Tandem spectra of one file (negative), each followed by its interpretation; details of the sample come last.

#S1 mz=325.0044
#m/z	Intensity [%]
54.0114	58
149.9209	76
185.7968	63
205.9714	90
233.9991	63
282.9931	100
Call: Likely inorganic or metal-containing ion. This scan alone may not settle the call. It comes off at 109 s. Energy setting: 40.

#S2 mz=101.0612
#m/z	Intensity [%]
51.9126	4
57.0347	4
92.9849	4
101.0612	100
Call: Ion C5H9O2-, likely [M-H]- of C5H10O2; structure open. It comes off at 112 s. Energy setting: 40.

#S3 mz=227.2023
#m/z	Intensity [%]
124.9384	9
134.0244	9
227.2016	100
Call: Ion formula C14H27O2-; adduct and structure open. This scan alone may not settle the call. It comes off at 121 s. Energy setting: 40.

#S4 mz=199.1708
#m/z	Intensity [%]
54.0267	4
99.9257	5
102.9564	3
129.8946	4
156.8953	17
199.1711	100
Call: Ion formula C12H23O2-; adduct and structure open. It comes off at 115 s. Energy setting: 40.

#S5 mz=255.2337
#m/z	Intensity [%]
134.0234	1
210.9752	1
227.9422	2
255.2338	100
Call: Ion formula probably C16H31O2-. This scan alone may not settle the call. It comes off at 119 s. Energy setting: 40.

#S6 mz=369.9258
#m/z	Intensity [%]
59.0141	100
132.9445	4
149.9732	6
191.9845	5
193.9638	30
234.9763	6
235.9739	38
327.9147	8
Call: Likely inorganic or metal-containing ion. It comes off at 120 s. Energy setting: 40.

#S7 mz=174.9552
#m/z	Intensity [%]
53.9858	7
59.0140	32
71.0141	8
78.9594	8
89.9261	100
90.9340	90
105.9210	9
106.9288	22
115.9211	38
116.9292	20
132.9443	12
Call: Likely inorganic or metal-containing ion. It comes off at 116 s. Energy setting: 40.

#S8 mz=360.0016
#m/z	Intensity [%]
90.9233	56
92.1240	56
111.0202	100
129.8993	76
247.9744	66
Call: Likely inorganic or metal-containing ion. This scan alone may not settle the call. It comes off at 121 s. Energy setting: 40.

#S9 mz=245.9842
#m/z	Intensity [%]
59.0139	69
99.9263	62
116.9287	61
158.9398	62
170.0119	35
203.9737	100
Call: Likely inorganic or metal-containing ion. It comes off at 117 s. Energy setting: 40.

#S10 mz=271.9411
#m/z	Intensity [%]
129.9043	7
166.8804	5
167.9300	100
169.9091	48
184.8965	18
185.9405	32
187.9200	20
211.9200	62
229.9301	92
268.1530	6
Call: Likely inorganic or metal-containing ion. It comes off at 122 s. Energy setting: 40.

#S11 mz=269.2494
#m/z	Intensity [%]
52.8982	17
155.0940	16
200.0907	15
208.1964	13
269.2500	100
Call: Ion formula C17H33O2-; adduct and structure open. It comes off at 113 s. Energy setting: 40.

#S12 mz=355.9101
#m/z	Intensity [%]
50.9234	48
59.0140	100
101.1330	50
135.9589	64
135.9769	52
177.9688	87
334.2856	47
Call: Likely inorganic or metal-containing ion. This scan alone may not settle the call. It comes off at 120 s. Energy setting: 40.

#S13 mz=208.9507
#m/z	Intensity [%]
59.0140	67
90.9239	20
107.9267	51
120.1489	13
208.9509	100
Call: Likely inorganic or metal-containing ion. This scan alone may not settle the call. It comes off at 119 s. Energy setting: 40.

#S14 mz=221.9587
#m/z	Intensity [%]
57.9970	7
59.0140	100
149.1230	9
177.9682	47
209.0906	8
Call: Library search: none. Formula: undetermined. Mass differences fit CO2 to 177.9682. It comes off at 121 s. Energy setting: 40.

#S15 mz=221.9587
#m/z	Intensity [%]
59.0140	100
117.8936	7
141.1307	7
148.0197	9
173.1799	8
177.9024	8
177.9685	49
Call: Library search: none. Formula: undetermined. Mass differences fit CO2 to 177.9685. It comes off at 111 s. Energy setting: 40.

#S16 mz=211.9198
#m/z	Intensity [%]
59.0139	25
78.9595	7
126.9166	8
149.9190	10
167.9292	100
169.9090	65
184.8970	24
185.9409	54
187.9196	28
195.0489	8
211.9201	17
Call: Likely inorganic or metal-containing ion. It comes off at 112 s. Energy setting: 40.

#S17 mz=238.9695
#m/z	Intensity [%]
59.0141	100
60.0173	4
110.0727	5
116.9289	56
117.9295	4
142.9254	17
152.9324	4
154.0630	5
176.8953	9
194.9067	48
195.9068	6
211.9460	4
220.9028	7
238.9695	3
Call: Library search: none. Formula: undetermined. The spectrum may be mixed. It comes off at 112 s. Energy setting: 40.

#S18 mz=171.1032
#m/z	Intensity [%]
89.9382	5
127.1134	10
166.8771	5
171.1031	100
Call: Ion formula C9H15O3-; adduct and structure open. It comes off at 113 s. Energy setting: 40.

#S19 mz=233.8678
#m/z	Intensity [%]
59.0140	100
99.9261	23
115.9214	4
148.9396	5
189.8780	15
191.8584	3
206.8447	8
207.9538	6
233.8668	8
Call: Likely inorganic or metal-containing ion. It comes off at 118 s. Energy setting: 40.

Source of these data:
Organism or sample type: Mus musculus
Instrument: Thermo Q Exactive HF hybrid Orbitrap
This injection: material: anterior cingulate cortex; strain: C57 (wild-type control for Shank3b); genotype: wild type; chromatography: Reversed phase; Thermo Hypersil GOLD aQ (100 x 2.1mm,1.9um); sample source: Anterior Cingulate Cortex; treatment: WT
Data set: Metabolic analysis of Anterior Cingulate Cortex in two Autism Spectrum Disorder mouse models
